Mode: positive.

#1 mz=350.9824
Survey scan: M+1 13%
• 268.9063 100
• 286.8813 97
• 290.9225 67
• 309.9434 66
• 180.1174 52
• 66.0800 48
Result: Reads as inorganic or metal-containing ion. Eluted at 16.5 min. CE 30.

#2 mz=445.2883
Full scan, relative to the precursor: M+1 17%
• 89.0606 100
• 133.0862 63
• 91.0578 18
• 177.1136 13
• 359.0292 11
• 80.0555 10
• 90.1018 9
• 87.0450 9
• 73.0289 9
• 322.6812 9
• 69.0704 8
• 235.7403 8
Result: Unassigned. Eluted at 15.8 min. CE 30.

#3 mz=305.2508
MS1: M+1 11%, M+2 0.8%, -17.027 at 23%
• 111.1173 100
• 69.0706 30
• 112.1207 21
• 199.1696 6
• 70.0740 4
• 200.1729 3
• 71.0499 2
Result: Tentative composition C16H34NO4+. What was isolated is the M+1 isotope of that ion. Eluted at 15.6 min. CE 30.

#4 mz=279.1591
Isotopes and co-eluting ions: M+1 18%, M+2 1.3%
• 149.0237 100 "C8H5O3+"
• 150.0270 9
• 57.0708 7 "C4H9+"
• 209.0813 5 "C11H13O4+"
• 153.9563 4
• 135.9456 4
• 191.0706 3
• 179.0008 3
• 167.0343 2
Result: [M+H]+ of C16H22O4; a weak lead is Dibutyl phthalate, CCCCOC(=O)c1ccccc1C(=O)OCCCC or something close to it. Likely class: Benzene and substituted derivatives. Eluted at 15.8 min. CE 30.
Chance of each structure for C16H22O4 [M+H]+: Dibutyl phthalate, CCCCOC(=O)c1ccccc1C(=O)OCCCC (0.55) | Diisobutyl phthalate, CC(C)COC(=O)c1ccccc1C(=O)OCC(C)C (0.11) | not listed (0.34)

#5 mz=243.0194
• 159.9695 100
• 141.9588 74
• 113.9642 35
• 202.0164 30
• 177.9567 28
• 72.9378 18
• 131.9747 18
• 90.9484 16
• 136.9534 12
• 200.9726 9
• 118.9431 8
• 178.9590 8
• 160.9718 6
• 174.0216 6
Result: Reads as inorganic or metal-containing ion. Eluted at 15.7 min. CE 30.

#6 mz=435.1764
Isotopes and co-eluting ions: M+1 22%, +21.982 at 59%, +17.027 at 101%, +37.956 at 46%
• 93.0552 100 "C3H9O3+"
• 132.0451 58 "C8H6NO+"
• 75.0446 41 "C3H7O2+"
• 57.0343 39 "C3H5O+"
• 364.9666 27
• 162.8395 25
• 411.1731 24
• 214.9728 24
• 350.7008 24
• 90.9777 22
• 62.0357 20
Result: Tentative composition C21H27N2O8+. Eluted at 16.8 min. CE 30.
Chance of each structure for C21H26N2O8 [M+H]+: O=C(Nc1ccc(Cc2ccc(NC(=O)OCC(O)CO)cc2)cc1)OCC(O)CO (in silico) (0.18) | not listed (0.82)

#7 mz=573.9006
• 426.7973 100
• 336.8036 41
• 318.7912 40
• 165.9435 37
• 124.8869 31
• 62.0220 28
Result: Reads as inorganic or metal-containing ion. Eluted at 15.4 min. CE 30.

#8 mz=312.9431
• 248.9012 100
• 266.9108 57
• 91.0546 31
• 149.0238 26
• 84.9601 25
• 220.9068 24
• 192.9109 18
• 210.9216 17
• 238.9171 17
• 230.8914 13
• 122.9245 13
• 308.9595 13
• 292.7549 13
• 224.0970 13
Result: Reads as inorganic or metal-containing ion. Eluted at 15.2 min. CE 30.

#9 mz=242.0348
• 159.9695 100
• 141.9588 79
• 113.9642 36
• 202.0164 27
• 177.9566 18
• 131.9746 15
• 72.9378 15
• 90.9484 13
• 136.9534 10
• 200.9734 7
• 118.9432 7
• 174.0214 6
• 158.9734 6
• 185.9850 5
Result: Reads as inorganic or metal-containing ion. Eluted at 16.3 min. CE 30.

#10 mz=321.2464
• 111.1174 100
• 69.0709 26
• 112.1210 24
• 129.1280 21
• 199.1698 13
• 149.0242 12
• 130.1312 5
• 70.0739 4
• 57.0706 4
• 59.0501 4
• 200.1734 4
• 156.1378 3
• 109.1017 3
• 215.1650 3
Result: Ion C16H34NO5+, likely [M+NH4]+ of C16H30O5; structure open. What was isolated is the M+1 isotope of that ion. Eluted at 16.7 min. CE 30.

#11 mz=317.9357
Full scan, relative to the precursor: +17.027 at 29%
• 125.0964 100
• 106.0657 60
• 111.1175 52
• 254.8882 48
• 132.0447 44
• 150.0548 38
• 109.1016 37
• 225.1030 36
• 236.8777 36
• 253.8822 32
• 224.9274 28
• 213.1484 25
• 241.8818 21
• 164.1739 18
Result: Not annotated. Eluted at 16.5 min. CE 30.

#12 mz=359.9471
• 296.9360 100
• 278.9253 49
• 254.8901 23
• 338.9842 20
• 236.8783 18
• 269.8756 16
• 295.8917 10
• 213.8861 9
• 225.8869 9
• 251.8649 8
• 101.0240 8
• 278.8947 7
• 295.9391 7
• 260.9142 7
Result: Reads as inorganic or metal-containing ion. The spectrum may be mixed. Eluted at 16.6 min. CE 30.

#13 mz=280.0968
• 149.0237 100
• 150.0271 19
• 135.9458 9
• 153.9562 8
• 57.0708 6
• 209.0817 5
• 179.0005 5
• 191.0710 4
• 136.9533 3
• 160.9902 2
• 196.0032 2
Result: Candidate ion formulas, none certain: C17H14NO3+ (score 0.58, explains 37%). Top candidate: [M+H]+ of C17H13NO3. The spectrum may be mixed. Eluted at 15.5 min. CE 30.

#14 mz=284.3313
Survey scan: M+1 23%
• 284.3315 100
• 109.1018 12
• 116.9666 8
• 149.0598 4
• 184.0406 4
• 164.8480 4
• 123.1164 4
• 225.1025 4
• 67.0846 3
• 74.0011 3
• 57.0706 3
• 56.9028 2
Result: The ion is C19H42N+. This scan alone may not settle the call. Eluted at 16.5 min. CE 30.

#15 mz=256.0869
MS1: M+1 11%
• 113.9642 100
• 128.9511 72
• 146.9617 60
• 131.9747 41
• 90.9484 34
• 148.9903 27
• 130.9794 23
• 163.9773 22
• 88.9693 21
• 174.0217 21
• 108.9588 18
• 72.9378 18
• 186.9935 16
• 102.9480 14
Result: Reads as iron adduct ion (FeC10H20N2O2+). Eluted at 16.1 min. CE 30.

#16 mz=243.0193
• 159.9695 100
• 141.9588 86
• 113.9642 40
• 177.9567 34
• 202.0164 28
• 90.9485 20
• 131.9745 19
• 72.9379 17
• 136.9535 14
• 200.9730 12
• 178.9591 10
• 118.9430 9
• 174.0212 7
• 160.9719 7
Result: Reads as inorganic or metal-containing ion. Eluted at 16.5 min. CE 30.

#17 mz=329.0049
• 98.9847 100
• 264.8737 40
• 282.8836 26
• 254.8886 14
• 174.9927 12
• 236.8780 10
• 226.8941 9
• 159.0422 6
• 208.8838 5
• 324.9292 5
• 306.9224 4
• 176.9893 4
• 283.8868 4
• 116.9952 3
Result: Reads as inorganic or metal-containing ion. The spectrum may be mixed. Eluted at 16.0 min. CE 30.

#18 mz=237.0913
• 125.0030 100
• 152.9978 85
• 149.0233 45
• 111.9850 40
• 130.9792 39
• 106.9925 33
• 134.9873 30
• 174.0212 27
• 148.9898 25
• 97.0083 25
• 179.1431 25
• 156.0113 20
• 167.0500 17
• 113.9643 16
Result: Not annotated. The spectrum may be mixed. Eluted at 16.1 min. CE 30.

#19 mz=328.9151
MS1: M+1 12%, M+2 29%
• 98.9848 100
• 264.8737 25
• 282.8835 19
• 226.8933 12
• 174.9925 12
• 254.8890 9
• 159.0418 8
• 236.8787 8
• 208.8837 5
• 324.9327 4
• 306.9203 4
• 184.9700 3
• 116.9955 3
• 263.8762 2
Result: Reads as inorganic or metal-containing ion. Eluted at 16.8 min. CE 30.

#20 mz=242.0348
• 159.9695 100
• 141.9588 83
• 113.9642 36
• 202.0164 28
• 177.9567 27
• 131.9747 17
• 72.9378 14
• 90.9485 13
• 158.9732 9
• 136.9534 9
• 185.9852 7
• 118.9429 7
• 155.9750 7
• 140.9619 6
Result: Reads as inorganic or metal-containing ion. Eluted at 15.7 min. CE 30.

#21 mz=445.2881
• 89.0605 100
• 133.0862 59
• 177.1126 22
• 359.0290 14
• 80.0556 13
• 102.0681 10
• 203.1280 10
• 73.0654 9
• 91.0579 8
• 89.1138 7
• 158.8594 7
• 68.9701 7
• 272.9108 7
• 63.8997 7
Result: Not annotated. Eluted at 16.5 min. CE 30.

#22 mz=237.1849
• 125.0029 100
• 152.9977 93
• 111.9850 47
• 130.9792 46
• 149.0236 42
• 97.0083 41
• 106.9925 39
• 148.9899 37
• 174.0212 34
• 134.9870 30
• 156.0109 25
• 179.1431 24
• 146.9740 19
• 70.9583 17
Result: Tentative composition C15H25O2+. The call may need more than this one scan. Much of the strong signal is not assigned to this ion. The spectrum may be mixed. Eluted at 16.0 min. CE 30.

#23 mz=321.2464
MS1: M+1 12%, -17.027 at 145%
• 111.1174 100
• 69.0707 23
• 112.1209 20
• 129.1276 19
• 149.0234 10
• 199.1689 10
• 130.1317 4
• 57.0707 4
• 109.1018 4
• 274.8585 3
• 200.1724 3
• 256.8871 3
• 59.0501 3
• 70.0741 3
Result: Ion C16H34NO5+, likely [M+NH4]+ of C16H30O5; structure open. What was isolated is the M+1 isotope of that ion. Eluted at 15.3 min. CE 30.

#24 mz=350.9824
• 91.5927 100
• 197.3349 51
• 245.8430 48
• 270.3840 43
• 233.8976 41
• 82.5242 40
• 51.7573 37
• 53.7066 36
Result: Reads as inorganic or metal-containing ion. This scan alone may not settle the call. Eluted at 16.0 min. CE 30.

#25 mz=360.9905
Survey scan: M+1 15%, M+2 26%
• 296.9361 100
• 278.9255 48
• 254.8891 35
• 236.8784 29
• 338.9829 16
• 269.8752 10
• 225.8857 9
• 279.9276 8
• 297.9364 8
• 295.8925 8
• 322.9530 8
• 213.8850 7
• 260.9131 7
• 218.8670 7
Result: Reads as inorganic or metal-containing ion. Eluted at 15.3 min. CE 30.

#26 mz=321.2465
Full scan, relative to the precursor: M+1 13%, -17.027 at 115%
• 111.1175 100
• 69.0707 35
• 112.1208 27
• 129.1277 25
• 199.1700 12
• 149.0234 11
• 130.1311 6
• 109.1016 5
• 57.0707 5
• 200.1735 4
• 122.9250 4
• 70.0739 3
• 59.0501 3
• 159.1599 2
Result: Ion C16H34NO5+, likely [M+NH4]+ of C16H30O5; structure open. What was isolated is the M+1 isotope of that ion. Eluted at 16.1 min. CE 30.

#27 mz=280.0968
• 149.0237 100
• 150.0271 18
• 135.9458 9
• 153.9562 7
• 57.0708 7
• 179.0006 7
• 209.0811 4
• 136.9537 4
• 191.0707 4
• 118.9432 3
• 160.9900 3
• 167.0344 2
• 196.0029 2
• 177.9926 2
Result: Candidate ion formulas, none certain: C17H14NO3+ (score 0.74, explains 39%). Top candidate: [M+H]+ of C17H13NO3. The spectrum may be mixed. Eluted at 16.1 min. CE 30.

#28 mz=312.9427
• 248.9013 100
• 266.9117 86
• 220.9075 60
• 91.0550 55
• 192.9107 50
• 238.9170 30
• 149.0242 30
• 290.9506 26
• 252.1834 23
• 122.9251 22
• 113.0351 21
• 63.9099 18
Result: Reads as inorganic or metal-containing ion. Eluted at 16.0 min. CE 30.

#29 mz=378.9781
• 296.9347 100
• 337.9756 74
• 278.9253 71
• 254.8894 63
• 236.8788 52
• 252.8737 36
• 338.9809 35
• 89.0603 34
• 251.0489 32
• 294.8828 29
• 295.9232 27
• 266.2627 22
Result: Reads as inorganic or metal-containing ion. The spectrum may be mixed. Eluted at 16.5 min. CE 30.

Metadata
Organism listed for the study: Reticulitermes speratus
MS platform: Q Exactive
This injection: organism: Reticulitermes speratus; isolate: KF_MT548; tissue: King food
